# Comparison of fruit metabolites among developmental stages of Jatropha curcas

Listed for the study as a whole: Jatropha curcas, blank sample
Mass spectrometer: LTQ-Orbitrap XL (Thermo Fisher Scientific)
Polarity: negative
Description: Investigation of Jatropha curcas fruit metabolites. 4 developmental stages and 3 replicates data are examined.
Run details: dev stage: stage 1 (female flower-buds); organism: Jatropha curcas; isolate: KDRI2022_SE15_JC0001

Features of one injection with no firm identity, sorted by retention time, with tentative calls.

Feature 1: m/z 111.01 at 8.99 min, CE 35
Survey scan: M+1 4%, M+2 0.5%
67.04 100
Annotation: Best ion formula, uncertain: C5H3O3-. Possibly formed in the source.

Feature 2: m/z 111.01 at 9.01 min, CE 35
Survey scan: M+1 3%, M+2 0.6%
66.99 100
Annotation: Best ion formula, uncertain: C5H3O3-. Possibly formed in the source.

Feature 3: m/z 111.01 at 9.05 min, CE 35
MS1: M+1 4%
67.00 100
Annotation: Best ion formula, uncertain: C5H3O3-. Possibly formed in the source.

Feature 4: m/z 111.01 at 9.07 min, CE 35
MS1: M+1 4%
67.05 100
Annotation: Best ion formula, uncertain: C5H3O3-. Possibly formed in the source.

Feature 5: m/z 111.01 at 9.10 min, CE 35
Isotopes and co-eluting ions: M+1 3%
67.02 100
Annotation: Ion C5H3O3-, likely [M-H]- of C5H4O3; structure open. Estimated probability 0.85.
Possible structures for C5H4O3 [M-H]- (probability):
- 3-Furoic acid, O=C(O)c1ccoc1 (0.07)
- 2-Furoic acid, O=C(O)c1ccco1 (0.04)
- something else (0.89)

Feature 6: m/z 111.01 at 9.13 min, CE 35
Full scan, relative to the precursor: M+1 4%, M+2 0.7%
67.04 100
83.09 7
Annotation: The ion is C5H3O3-. A better scan would help confirm this.

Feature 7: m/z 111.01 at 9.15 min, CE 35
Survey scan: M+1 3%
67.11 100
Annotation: The ion is C5H3O3-. A better scan would help confirm this.

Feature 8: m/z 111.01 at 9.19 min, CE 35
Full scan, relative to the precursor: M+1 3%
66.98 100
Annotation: The ion is C5H3O3-. A better scan would help confirm this.

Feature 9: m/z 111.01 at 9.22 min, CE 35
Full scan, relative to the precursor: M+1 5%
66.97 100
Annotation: The ion is C5H3O3-. A better scan would help confirm this.

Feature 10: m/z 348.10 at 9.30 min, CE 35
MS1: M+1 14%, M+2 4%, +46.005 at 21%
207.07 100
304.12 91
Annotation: Tentatively Ampicillin, CC1(C)SC2C(NC(=O)C(N)c3ccccc3)C(=O)N2C1C(=O)O or a related isomer (C16H19N3O4S, [M-H]-). Estimated probability 0.64.
Possible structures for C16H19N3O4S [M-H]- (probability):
- Ampicillin, CC1(C)SC2C(NC(=O)C(N)c3ccccc3)C(=O)N2C1C(=O)O (0.49)
- Penicillin T, CC1(C)SC2C(NC(=O)Cc3ccc(N)cc3)C(=O)N2C1C(=O)O (0.09)
- something else (0.42)

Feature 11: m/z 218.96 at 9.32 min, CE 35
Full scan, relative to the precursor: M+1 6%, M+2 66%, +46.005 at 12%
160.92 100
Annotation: The ion is C8H5Cl2O3-. A better scan would help confirm this.

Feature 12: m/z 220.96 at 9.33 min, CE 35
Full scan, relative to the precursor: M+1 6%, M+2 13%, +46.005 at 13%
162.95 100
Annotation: Best ion formula, uncertain: C8H5Cl2O3-. The selected precursor is its M+2 isotope peak.

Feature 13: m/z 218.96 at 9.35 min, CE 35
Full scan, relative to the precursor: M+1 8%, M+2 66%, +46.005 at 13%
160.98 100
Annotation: Best ion formula, uncertain: C8H5Cl2O3-.

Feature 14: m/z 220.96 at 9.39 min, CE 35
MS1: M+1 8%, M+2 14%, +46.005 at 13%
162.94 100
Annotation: Best ion formula, uncertain: C8H5Cl2O3-. The selected precursor is its M+2 isotope peak.

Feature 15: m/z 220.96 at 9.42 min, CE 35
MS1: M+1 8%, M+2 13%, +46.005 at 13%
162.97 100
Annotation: The ion is C8H5Cl2O3-. The selected precursor is its M+2 isotope peak.
